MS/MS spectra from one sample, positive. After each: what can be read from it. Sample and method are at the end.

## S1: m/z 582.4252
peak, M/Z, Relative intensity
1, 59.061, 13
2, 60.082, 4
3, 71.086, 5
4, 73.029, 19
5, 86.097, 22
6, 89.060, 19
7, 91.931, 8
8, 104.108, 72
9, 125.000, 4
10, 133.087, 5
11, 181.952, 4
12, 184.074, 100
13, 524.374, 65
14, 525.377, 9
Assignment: By mass alone: 104.108 C5H14NO+, 89.060 C4H9O2+, 86.097 C5H12N+, 73.029 C3H5O2+, 71.086 C5H11+, 59.061 C2H7N2+. Often a marker: 104.108 (choline), 89.060 (polyethylene glycol unit); isomers are possible. Elutes at 5.0 min.

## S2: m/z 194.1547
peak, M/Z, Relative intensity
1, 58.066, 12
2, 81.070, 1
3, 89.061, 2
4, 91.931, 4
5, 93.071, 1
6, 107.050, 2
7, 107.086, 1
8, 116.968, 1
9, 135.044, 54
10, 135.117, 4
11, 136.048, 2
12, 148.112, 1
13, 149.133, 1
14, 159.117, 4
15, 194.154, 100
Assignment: Likely formula C12H19NO ([M+H]+, ion C12H20NO+). Elutes at 5.1 min.

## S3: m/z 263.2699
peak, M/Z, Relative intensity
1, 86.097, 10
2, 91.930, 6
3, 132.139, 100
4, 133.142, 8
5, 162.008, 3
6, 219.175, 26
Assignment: Ion formula probably C14H35N2O2+. Elutes at 5.1 min.
Assigned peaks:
86.097 C5H12N+
132.139 C7H18NO+

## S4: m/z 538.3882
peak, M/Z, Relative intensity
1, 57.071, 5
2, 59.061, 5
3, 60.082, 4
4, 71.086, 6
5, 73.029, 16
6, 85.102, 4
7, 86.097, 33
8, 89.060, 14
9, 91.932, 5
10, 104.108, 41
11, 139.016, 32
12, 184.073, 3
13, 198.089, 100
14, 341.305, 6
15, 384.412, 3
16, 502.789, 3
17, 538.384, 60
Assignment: Ranked ion formulas (unconfirmed): C27H57NO7P+ (score 0.65, explains 86%). If right, neutral C27H56NO7P, [M+H]+. Under C27H57NO7P+: main product ions: 341.305 C21H41O3+, 198.089 C6H17NO4P+, 139.016 C3H8O4P+, 104.108 C5H14NO+, 86.097 C5H12N+, 85.102 C6H13+, 73.029 C3H5O2+, 71.086 C5H11+, 60.082 C3H10N+, 57.071 C4H9+. Elutes at 5.1 min.

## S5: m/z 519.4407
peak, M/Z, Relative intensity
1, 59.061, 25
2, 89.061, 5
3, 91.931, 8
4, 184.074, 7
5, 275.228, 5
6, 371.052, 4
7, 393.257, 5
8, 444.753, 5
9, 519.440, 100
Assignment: Composition C31H60NaO4+; not identified further. Another ion of the same compound would help confirm this. Elutes at 5.1 min.

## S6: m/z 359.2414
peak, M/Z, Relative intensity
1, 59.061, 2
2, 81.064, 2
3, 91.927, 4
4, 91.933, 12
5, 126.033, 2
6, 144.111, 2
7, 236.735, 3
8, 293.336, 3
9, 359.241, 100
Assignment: Composition C17H36NaO6+; not identified further. Another ion of the same compound would help confirm this. Elutes at 5.1 min.

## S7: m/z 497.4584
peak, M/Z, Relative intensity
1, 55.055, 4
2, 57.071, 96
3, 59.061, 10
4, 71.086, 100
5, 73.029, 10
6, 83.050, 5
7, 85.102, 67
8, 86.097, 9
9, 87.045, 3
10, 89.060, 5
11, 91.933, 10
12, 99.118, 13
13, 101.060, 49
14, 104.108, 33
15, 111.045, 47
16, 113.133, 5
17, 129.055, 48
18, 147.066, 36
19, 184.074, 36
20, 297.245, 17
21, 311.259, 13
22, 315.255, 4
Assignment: By mass alone: 113.133 C8H17+, 104.108 C5H14NO+, 99.118 C7H15+, 89.060 C4H9O2+, 86.097 C5H12N+, 85.102 C6H13+, 73.029 C3H5O2+, 71.086 C5H11+, 59.061 C2H7N2+, 57.071 C4H9+. Often a marker: 104.108 (choline); isomers are possible. Elutes at 5.1 min.

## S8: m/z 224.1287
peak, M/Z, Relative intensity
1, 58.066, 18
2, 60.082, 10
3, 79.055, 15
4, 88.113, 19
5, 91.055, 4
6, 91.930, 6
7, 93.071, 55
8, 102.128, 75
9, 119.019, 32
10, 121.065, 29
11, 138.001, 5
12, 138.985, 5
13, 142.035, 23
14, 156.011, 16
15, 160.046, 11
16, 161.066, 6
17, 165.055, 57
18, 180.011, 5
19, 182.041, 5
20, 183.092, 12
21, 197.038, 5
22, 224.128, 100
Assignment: Composition C12H18NO3+; not identified further. Elutes at 5.1 min.
Assigned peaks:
58.066 C3H8N+
60.082 C3H10N+
79.055 C6H7+
88.113 C5H14N+
91.055 C7H7+
93.071 C7H9+
121.065 C8H9O+
165.055 C9H9O3+ (loss of C3H9N)
224.128 C12H18NO3+ precursor

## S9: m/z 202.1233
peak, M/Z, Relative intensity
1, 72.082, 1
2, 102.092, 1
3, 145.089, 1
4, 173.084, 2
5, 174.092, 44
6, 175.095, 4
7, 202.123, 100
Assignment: [M+H]+ of C13H15NO; best candidate, uncertain: 6-ethoxy-2,4-dimethylquinoline, CCOc1ccc2nc(C)cc(C)c2c1. Class: Quinolines and derivatives. Elutes at 5.1 min.
Assigned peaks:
174.092 C11H12NO+ (loss of C2H4)
202.123 C13H16NO+ precursor
Structure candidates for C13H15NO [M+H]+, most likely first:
6-ethoxy-2,4-dimethylquinoline, CCOc1ccc2nc(C)cc(C)c2c1: 0.67
none of these: 0.33

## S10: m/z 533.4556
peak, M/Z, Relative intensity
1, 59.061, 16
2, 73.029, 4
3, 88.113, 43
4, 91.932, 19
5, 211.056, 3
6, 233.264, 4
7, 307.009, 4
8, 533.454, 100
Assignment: Composition C32H62NaO4+; not identified further. Another ion of the same compound would help confirm this. Elutes at 5.2 min.

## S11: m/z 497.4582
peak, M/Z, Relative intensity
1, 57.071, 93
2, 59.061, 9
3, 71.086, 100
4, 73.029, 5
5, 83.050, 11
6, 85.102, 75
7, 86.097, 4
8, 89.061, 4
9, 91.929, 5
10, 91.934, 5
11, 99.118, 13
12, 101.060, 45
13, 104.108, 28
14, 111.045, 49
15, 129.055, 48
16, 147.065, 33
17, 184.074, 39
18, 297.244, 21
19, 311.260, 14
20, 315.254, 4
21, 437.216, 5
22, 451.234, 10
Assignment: By mass alone: 104.108 C5H14NO+, 99.118 C7H15+, 85.102 C6H13+, 73.029 C3H5O2+, 71.086 C5H11+, 59.061 C2H7N2+, 57.071 C4H9+. Often a marker: 104.108 (choline); isomers are possible. Elutes at 5.3 min.

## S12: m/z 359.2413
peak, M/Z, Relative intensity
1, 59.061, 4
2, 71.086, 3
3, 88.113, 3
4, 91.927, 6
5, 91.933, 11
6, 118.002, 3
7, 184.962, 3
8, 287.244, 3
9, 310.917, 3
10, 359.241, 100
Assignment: Composition C17H36NaO6+; not identified further. Another ion of the same compound would help confirm this. Elutes at 5.3 min.

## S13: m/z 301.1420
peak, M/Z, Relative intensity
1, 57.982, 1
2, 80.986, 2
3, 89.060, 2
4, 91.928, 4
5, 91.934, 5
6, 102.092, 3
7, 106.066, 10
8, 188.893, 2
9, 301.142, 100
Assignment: By mass alone: 106.066 C7H8N+, 89.060 C4H9O2+. Often a marker: 89.060 (polyethylene glycol unit); isomers are possible. Elutes at 5.3 min.

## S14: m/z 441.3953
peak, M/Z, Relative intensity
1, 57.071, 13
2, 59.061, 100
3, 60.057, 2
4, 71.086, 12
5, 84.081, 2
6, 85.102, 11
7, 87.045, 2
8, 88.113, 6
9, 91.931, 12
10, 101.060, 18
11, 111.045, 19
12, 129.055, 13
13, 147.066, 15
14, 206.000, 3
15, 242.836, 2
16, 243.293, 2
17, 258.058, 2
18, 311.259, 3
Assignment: Likely formula C27H52O4 ([M+H]+, ion C27H53O4+). Some main peaks are unassigned, so the spectrum may be mixed. Elutes at 5.3 min.

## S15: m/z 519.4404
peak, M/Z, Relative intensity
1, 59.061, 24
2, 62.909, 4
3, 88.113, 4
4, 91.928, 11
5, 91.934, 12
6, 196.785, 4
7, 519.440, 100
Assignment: Ion formula probably C31H60NaO4+. Another ion of the same compound would help confirm this. Elutes at 5.4 min.

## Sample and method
Source: Homo sapiens
MS platform: Q-Exactive
Preparation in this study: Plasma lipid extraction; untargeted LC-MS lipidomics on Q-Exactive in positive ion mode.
Method: positive mode LC-MS, Q-Exactive
Material: plasma
Clinical group: normal control
Study: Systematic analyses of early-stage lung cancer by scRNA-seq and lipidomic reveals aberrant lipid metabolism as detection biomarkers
